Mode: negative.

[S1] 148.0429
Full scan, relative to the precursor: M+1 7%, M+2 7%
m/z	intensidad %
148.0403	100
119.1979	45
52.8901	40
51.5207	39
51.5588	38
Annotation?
The ion is C5H8NO4-. What was isolated is the M+2 isotope of that ion. Elutes at 2.4 min. CE 40.

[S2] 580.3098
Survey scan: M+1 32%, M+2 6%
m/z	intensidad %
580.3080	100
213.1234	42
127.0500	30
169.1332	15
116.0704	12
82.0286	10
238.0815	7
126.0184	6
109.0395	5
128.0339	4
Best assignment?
Small ions: 126.0184 C5H4NO3-, 116.0704 C5H10NO2-, 109.0395 C5H5N2O-. Formula: undetermined. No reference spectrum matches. Elutes at 2.4 min. CE 40.

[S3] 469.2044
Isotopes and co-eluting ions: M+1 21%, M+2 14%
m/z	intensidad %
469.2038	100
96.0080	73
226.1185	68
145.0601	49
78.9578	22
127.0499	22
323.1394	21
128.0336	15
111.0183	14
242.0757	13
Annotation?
Small ions: 145.0601 C5H9N2O3-, 111.0183 C4H3N2O2-, 96.0080 C4H2NO2-. Formula: undetermined. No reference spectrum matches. Elutes at 2.4 min. CE 40.

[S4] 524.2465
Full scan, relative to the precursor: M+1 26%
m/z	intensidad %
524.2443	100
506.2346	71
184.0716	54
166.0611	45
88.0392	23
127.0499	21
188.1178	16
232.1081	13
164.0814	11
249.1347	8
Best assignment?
Mass differences fit H2O to 506.2346. Small ions: 88.0392 C3H6NO2-. Formula: undetermined. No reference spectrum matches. Elutes at 2.4 min. CE 40.

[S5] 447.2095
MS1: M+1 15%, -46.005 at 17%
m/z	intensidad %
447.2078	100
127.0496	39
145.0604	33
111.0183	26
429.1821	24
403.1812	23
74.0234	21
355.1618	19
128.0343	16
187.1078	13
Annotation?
Small ions: 128.0343 C5H6NO3-, 111.0183 C4H3N2O2-, 74.0234 C2H4NO2-. Formula: undetermined. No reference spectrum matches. Elutes at 2.4 min. CE 40.

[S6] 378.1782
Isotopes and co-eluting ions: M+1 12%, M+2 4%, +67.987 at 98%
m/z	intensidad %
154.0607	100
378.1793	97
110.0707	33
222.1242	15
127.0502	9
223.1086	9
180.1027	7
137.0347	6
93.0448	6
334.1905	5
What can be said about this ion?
Formula: undetermined. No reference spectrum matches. Elutes at 2.4 min. CE 40.

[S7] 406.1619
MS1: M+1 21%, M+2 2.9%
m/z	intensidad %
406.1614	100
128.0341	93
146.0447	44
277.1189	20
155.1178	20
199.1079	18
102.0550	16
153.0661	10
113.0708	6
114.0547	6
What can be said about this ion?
Mass differences fit C5H7NO3 to 277.1189. Candidate ion formulas, none certain: C19H24N3O7- (100% of fragment height). Top candidate: [M-H]- of C19H25N3O7. Under C19H24N3O7-: fragment formulas: 199.1079 C9H15N2O3-, 155.1178 C8H15N2O-, 153.0661 C7H9N2O2-, 146.0447 C5H8NO4-, 128.0341 C5H6NO3-, 114.0547 C5H8NO2-, 113.0708 C5H9N2O-, 102.0550 C4H8NO2-. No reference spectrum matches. Elutes at 2.4 min. CE 40.

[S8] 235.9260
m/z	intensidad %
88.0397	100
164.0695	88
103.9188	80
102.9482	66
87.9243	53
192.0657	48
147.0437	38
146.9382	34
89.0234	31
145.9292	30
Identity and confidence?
Formula: undetermined. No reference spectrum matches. Elutes at 2.4 min. CE 40.

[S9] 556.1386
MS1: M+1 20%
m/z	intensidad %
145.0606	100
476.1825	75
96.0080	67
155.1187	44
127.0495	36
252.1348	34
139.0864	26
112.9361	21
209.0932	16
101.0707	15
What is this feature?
Small ions: 155.1187 C8H15N2O-, 101.0707 C4H9N2O-, 96.0080 C4H2NO2-. Formula: undetermined. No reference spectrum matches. Elutes at 2.4 min. CE 40.

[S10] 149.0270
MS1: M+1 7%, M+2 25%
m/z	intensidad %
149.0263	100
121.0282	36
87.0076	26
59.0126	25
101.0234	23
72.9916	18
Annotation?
C5H9O3S-; most likely C5H10O3S as [M-H]-. No structure assigned. Elutes at 2.4 min. CE 40.
Peaks:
- m/z 149.0263 precursor
- m/z 101.0234 C4H5O3- loss of CH4S
- m/z 87.0076 C3H3O3- loss of C2H6S
- m/z 72.9916 C2HO3- loss of C3H8S
- m/z 59.0126 C2H3O2- loss of C3H6OS
Structure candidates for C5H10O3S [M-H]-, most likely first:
- 0.34 2-hydroxy-4-(methylthio)butanoate, CSCCC(O)C(=O)O
- 0.66 other

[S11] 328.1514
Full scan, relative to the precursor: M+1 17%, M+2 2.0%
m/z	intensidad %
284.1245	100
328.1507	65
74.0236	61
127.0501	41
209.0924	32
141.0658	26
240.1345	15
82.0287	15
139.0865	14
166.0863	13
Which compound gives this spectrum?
C14H22N3O6-; most likely C14H23N3O6 as [M-H]-. No structure assigned. Likely class: Polypeptides. Elutes at 2.4 min. CE 40.
Peaks:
- m/z 328.1507 precursor
- m/z 209.0924 C10H13N2O3-
- m/z 166.0863 C9H12NO2-
- m/z 141.0658 C6H9N2O2-
- m/z 139.0865 C7H11N2O-
- m/z 127.0501 C5H7N2O2-
- m/z 82.0287 C4H4NO-
- m/z 74.0236 C2H4NO2-
Structure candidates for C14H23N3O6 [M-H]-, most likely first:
- 0.16 CC(C)C(NC(=O)C1CCC(=O)N1)C(=O)NC(C(=O)O)C(C)O (in silico)
- 0.84 other

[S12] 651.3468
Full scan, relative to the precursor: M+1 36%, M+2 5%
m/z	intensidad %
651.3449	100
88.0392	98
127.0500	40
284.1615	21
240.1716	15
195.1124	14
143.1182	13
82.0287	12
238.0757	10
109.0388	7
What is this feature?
Small ions: 88.0392 C3H6NO2-. Candidate ion formulas, none certain: C33H51N2O11- (93% of fragment height). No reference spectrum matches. Elutes at 2.4 min. CE 40.

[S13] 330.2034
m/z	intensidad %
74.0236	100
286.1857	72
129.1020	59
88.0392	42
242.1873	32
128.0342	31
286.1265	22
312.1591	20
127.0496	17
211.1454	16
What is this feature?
Small ions: 128.0342 C5H6NO3-, 88.0392 C3H6NO2-, 74.0236 C2H4NO2-. Candidate ion formulas, none certain: C15H28N3O5- (82% of fragment height). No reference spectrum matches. The spectrum may be mixed. Elutes at 2.4 min. CE 40.

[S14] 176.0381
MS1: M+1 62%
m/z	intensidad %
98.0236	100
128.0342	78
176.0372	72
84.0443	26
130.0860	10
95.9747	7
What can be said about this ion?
Mass differences fit CH4S to 128.0342. Small ions: 128.0342 C5H6NO3-, 98.0236 C4H4NO2-. Formula: undetermined. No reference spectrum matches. Elutes at 2.4 min. CE 40.

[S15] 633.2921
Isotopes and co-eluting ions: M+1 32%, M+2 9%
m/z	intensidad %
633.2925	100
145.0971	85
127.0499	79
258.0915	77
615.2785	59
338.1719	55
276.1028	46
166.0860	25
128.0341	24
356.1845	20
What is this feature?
Ion formula probably C34H41N4O8-. Elutes at 2.4 min. CE 40.
Peaks:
- m/z 633.2925 precursor
- m/z 615.2785 C34H39N4O7- loss of H2O
- m/z 356.1845 C21H26NO4-
- m/z 276.1028 C18H14NO2-
- m/z 166.0860 C9H12NO2-
- m/z 145.0971 C6H13N2O2-
- m/z 128.0341 C5H6NO3-
- m/z 127.0499 C5H7N2O2-

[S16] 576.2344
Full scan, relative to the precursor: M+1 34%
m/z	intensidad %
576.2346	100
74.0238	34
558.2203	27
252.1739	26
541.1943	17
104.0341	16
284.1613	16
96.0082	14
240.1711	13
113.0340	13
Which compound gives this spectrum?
Mass differences fit H2O to 558.2203, H2O + NH3 to 541.1943. Small ions: 113.0340 C4H5N2O2-, 104.0341 C3H6NO3-, 96.0082 C4H2NO2-, 74.0238 C2H4NO2-. Formula: undetermined. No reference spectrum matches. Elutes at 2.4 min. CE 40.

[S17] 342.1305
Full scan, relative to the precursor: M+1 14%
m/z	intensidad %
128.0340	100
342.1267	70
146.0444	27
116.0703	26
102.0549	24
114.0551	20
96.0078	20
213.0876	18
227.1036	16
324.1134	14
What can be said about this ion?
Mass differences fit C5H7NO3 to 213.0876. Small ions: 128.0340 C5H6NO3-, 116.0703 C5H10NO2-, 114.0551 C5H8NO2-, 102.0549 C4H8NO2-. Candidate ion formulas, none certain: C14H20N3O7- (92% of fragment height). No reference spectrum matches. Elutes at 2.4 min. CE 40.

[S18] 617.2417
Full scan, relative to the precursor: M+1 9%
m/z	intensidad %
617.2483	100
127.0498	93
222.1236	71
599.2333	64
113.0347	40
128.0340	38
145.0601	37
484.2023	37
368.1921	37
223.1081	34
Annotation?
Small ions: 145.0601 C5H9N2O3-, 128.0340 C5H6NO3-. Formula: undetermined. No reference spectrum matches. Elutes at 2.4 min. CE 40.

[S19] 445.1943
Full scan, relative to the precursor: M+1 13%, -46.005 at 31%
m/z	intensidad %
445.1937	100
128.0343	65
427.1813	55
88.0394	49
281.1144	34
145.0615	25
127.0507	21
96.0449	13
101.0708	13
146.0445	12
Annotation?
Mass differences fit H2O to 427.1813. Small ions: 128.0343 C5H6NO3-, 101.0708 C4H9N2O-, 88.0394 C3H6NO2-. Candidate ion formulas, none certain: C18H29N4O9- (96% of fragment height); C19H25N8O5- (96% of fragment height). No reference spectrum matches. Elutes at 2.4 min. CE 40.

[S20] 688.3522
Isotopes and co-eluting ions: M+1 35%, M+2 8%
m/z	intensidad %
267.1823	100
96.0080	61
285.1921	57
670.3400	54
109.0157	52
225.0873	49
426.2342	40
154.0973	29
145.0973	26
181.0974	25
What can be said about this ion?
Mass differences fit H2O to 670.3400. Small ions: 96.0080 C4H2NO2-. Formula: undetermined. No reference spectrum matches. Elutes at 2.5 min. CE 40.

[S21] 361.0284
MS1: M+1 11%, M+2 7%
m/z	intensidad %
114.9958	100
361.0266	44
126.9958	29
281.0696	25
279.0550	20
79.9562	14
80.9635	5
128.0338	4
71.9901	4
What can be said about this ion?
Mass differences fit SO3 to 281.0696. Candidate ion formulas, none certain: C11H13N4O6S2- (100% of fragment height). Top candidate: [M-H]- of C11H14N4O6S2. Under C11H13N4O6S2-: assigned ions: 281.0696 C11H13N4O3S-, 279.0550 C11H11N4O3S-, 128.0338 C5H6NO3-, 126.9958 C4H3N2OS-, 114.9958 C3H3N2OS-, 80.9635 HO3S-, 71.9901 C2H2NS-. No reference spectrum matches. Elutes at 2.5 min. CE 40.

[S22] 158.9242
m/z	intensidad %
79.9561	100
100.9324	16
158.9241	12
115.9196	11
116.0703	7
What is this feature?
Reads as inorganic or metal-containing ion. Elutes at 2.5 min. CE 40.

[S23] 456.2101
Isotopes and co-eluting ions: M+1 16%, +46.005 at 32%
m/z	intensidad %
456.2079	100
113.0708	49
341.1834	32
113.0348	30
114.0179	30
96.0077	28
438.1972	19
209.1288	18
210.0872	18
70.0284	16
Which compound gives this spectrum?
Ion formula probably C19H30N5O8-. Elutes at 2.5 min. CE 40.
Peaks:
- m/z 456.2079 precursor
- m/z 438.1972 C19H28N5O7- loss of H2O
- m/z 210.0872 C9H12N3O3-
- m/z 209.1288 C11H17N2O2-
- m/z 114.0179 C4H4NO3-
- m/z 113.0708 C5H9N2O-
- m/z 113.0348 C4H5N2O2-
- m/z 96.0077 C4H2NO2-
- m/z 70.0284 C3H4NO-

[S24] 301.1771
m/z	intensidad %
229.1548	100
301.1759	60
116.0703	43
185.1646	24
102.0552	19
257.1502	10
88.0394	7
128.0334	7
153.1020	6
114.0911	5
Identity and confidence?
Ion formula probably C14H25N2O5-. The spectrum may be mixed. Elutes at 2.5 min. CE 40.
Peaks:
- m/z 301.1759 precursor
- m/z 257.1502 C12H21N2O4- loss of C2H4O
- m/z 229.1548 C11H21N2O3- loss of C3H4O2
- m/z 185.1646 C10H21N2O-
- m/z 153.1020 C8H13N2O-
- m/z 128.0334 C5H6NO3-
- m/z 116.0703 C5H10NO2-
- m/z 114.0911 C6H12NO-
- m/z 102.0552 C4H8NO2-
- m/z 88.0394 C3H6NO2-

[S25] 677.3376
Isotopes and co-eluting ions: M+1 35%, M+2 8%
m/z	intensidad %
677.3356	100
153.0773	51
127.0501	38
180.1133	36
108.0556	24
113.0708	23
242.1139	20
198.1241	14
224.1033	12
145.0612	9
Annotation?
Small ions: 113.0708 C5H9N2O-. Formula: undetermined. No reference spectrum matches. Elutes at 2.5 min. CE 40.

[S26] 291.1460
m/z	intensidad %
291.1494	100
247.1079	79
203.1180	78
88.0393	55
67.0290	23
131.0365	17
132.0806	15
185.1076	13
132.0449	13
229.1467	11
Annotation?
Candidate ion formulas, none certain: C14H19N4O3- (92% of fragment height). Under C14H19N4O3-: peaks explained: 247.1079 C13H15N2O3-, 203.1180 C12H15N2O-, 185.1076 C12H13N2-, 132.0806 C9H10N-, 132.0449 C8H6NO-, 88.0393 C3H6NO2-, 67.0290 C3H3N2-. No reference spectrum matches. The spectrum may be mixed. Elutes at 2.5 min. CE 40.

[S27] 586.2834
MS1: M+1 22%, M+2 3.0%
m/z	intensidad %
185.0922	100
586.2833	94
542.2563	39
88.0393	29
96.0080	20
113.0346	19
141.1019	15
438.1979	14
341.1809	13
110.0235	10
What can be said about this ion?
Small ions: 110.0235 C5H4NO2-, 96.0080 C4H2NO2-, 88.0393 C3H6NO2-. Formula: undetermined. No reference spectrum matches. Elutes at 2.5 min. CE 40.

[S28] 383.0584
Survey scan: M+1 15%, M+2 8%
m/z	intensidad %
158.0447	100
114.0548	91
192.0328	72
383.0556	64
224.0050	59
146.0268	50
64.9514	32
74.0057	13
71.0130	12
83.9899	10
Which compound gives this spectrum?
Ion formula probably C12H19N2O8S2-. Likely class: Carboxylic acids and derivatives. Elutes at 2.5 min. CE 40.
Peaks:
- m/z 383.0556 precursor
- m/z 224.0050 C6H10NO4S2-
- m/z 192.0328 C6H10NO4S-
- m/z 158.0447 C6H8NO4-
- m/z 146.0268 C5H8NO2S-
- m/z 114.0548 C5H8NO2-
- m/z 83.9899 C3H2NS-
- m/z 74.0057 C2H4NS-
- m/z 71.0130 C3H3O2-
- m/z 64.9514 HS2-

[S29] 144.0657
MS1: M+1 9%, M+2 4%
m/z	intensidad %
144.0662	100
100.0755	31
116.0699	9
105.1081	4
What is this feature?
C6H10NO3-; most likely C6H11NO3 as [M-H]-. No structure assigned. Elutes at 2.5 min. CE 40.
Peaks:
- m/z 144.0662 precursor
- m/z 116.0699 C5H10NO2- loss of CO
- m/z 100.0755 C5H10NO- loss of CO2

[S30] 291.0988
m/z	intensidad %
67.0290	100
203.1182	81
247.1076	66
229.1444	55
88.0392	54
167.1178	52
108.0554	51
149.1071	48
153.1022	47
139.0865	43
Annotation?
Ion formula probably C14H15N2O5-. The spectrum may be mixed. Elutes at 2.5 min. CE 40.
Peaks:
- m/z 247.1076 C13H15N2O3- loss of CO2
- m/z 203.1182 C12H15N2O- loss of C2O4
- m/z 139.0865 C7H11N2O-
- m/z 88.0392 C3H6NO2-
- m/z 67.0290 C3H3N2-
Structure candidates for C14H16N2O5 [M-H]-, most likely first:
- 0.23 CC(NC(Cc1c[nH]c2ccc(O)cc12)C(=O)O)C(=O)O
- 0.77 other

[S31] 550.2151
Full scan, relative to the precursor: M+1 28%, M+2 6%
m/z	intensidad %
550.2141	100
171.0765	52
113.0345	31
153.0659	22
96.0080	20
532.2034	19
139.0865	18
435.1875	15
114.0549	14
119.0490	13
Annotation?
[M-H]- of C24H33N5O10; a weak lead is CC(NC(=O)C(N)CC(=O)O)C(=O)NC(Cc1ccc(O)cc1)C(=O)N1CCCC1C(=O)NC(CO)C(=O)O or something close to it. Elutes at 2.5 min. CE 40.
Peaks:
- m/z 550.2141 precursor
- m/z 532.2034 C24H30N5O9- loss of H2O
- m/z 171.0765 C7H11N2O3-
- m/z 153.0659 C7H9N2O2-
- m/z 139.0865 C7H11N2O-
- m/z 119.0490 C8H7O-
- m/z 114.0549 C5H8NO2-
- m/z 113.0345 C4H5N2O2-
- m/z 96.0080 C4H2NO2-
Structure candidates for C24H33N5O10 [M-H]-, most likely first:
- 0.36 CC(NC(=O)C(N)CC(=O)O)C(=O)NC(Cc1ccc(O)cc1)C(=O)N1CCCC1C(=O)NC(CO)C(=O)O
- 0.64 other

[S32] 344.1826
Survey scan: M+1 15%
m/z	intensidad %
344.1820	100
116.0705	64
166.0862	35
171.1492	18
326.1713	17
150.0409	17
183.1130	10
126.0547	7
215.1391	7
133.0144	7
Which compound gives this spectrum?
[M-H]- of C15H27N3O6; a weak lead is Glu-Val-Val, CC(C)C(NC(=O)C(NC(=O)C(N)CCC(=O)O)C(C)C)C(=O)O or something close to it. Elutes at 2.5 min. CE 40.
Peaks:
- m/z 344.1820 precursor
- m/z 326.1713 C15H24N3O5- loss of H2O
- m/z 215.1391 C10H19N2O3-
- m/z 183.1130 C9H15N2O2-
- m/z 171.1492 C9H19N2O-
- m/z 166.0862 C9H12NO2-
- m/z 133.0144 C4H5O5-
- m/z 126.0547 C6H8NO2-
- m/z 116.0705 C5H10NO2-
Structure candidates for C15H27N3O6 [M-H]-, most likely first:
- 0.31 Glu-Val-Val, CC(C)C(NC(=O)C(NC(=O)C(N)CCC(=O)O)C(C)C)C(=O)O
- 0.69 other

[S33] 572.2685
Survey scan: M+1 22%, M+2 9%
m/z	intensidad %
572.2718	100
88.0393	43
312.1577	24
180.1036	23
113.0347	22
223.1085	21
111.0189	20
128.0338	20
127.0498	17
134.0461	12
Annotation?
Small ions: 88.0393 C3H6NO2-. Formula: undetermined. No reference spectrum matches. Elutes at 2.5 min. CE 40.

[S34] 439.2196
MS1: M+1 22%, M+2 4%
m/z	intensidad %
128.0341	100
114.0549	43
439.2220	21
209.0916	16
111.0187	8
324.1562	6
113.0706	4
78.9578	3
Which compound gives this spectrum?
Ion formula probably C20H31N4O7-. Elutes at 2.5 min. CE 40.
Peaks:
- m/z 209.0916 C10H13N2O3-
- m/z 128.0341 C5H6NO3-
- m/z 114.0549 C5H8NO2-
- m/z 111.0187 C4H3N2O2-
